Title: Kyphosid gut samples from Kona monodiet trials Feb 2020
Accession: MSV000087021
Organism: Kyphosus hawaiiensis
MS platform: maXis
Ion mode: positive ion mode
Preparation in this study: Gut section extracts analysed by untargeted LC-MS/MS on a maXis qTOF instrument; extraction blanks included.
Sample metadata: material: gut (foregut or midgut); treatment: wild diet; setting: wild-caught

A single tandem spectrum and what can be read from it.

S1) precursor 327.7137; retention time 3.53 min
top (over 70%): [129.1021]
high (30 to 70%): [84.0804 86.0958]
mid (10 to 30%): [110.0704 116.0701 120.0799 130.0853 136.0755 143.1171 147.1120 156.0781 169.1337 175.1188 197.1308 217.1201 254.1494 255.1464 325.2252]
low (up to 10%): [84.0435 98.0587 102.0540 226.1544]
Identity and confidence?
Fragments with one fitting formula: 120.0799 C8H10N+, 116.0701 C5H10NO2+, 86.0958 C5H12N+, 84.0804 C5H10N+. Formula: undetermined. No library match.
